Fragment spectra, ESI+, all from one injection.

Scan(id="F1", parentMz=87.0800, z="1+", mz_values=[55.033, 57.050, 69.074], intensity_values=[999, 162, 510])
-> Composition C5H11O+; not identified further. A better scan would help confirm this. Some main peaks are unassigned, so the spectrum may be mixed. It comes off at 832 s.

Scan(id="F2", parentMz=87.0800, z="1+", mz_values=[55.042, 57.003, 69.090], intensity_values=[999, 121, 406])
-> Composition C5H11O+; not identified further. A better scan would help confirm this. Some main peaks are unassigned, so the spectrum may be mixed. It comes off at 831 s.

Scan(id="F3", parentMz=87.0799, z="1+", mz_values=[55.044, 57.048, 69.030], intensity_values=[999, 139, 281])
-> Composition C5H11O+; not identified further. A better scan would help confirm this. Some main peaks are unassigned, so the spectrum may be mixed. It comes off at 821 s.

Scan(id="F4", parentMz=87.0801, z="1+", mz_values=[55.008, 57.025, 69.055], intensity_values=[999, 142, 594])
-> Best ion formula, uncertain: C5H11O+. A better scan would help confirm this. Some main peaks are unassigned, so the spectrum may be mixed. It comes off at 835 s.

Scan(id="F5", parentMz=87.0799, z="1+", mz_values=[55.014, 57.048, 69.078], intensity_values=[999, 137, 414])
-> Best ion formula, uncertain: C5H11O+. A better scan would help confirm this. Some main peaks are unassigned, so the spectrum may be mixed. It comes off at 829 s.

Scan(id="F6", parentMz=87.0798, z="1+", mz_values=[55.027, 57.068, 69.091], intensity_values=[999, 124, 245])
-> Best ion formula, uncertain: C5H11O+. A better scan would help confirm this. Some main peaks are unassigned, so the spectrum may be mixed. It comes off at 817 s.

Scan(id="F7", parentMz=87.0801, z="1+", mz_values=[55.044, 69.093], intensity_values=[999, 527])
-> Composition C5H11O+; not identified further. A better scan would help confirm this. Some main peaks are unassigned, so the spectrum may be mixed. It comes off at 837 s.

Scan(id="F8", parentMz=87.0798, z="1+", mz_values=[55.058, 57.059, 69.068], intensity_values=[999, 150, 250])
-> C5H11O+; most likely C5H10O as [M+H]+. No structure assigned. Some main peaks are unassigned, so the spectrum may be mixed. It comes off at 819 s.

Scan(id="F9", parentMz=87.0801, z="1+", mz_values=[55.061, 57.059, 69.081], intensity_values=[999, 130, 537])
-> Best ion formula, uncertain: C5H11O+. A better scan would help confirm this. Some main peaks are unassigned, so the spectrum may be mixed. It comes off at 841 s.

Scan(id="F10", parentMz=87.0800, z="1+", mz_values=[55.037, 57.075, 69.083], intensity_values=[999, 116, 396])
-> Composition C5H11O+; not identified further. A better scan would help confirm this. Some main peaks are unassigned, so the spectrum may be mixed. It comes off at 830 s.

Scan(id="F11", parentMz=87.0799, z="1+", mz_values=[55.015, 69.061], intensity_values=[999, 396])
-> Composition C5H11O+; not identified further. A better scan would help confirm this. Some main peaks are unassigned, so the spectrum may be mixed. It comes off at 828 s.

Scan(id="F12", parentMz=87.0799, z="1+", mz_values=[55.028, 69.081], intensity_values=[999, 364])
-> Best ion formula, uncertain: C5H11O+. A better scan would help confirm this. Some main peaks are unassigned, so the spectrum may be mixed. It comes off at 826 s.

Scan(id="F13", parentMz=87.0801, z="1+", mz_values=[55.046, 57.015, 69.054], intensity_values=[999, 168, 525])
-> Composition C5H11O+; not identified further. A better scan would help confirm this. Some main peaks are unassigned, so the spectrum may be mixed. It comes off at 840 s.

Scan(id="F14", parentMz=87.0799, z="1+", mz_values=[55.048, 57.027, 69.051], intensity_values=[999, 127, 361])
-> Composition C5H11O+; not identified further. A better scan would help confirm this. Some main peaks are unassigned, so the spectrum may be mixed. It comes off at 827 s.

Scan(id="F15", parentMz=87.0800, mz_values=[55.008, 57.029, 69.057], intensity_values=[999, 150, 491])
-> Best ion formula, uncertain: C5H11O+. A better scan would help confirm this. Some main peaks are unassigned, so the spectrum may be mixed. It comes off at 836 s.

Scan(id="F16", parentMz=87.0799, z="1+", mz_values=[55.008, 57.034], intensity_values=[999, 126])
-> Best ion formula, uncertain: C5H11O+. A better scan would help confirm this. Some main peaks are unassigned, so the spectrum may be mixed. It comes off at 823 s.

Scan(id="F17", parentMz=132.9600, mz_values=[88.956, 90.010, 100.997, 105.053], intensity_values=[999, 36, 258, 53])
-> Reads as inorganic or metal-containing ion. A better scan would help confirm this. It comes off at 870 s.

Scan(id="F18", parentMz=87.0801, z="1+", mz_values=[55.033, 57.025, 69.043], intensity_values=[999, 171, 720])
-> Best ion formula, uncertain: C5H11O+. A better scan would help confirm this. Some main peaks are unassigned, so the spectrum may be mixed. It comes off at 844 s.

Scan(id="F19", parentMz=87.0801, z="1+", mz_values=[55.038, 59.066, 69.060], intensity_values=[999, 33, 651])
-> Best ion formula, uncertain: C5H11O+. A better scan would help confirm this. Some main peaks are unassigned, so the spectrum may be mixed. It comes off at 842 s.

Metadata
Source: Homo sapiens
Acquired on: LTQ Orbitrap Velos (Thermo Scientific)
Sample: material: maternal plasma
Project: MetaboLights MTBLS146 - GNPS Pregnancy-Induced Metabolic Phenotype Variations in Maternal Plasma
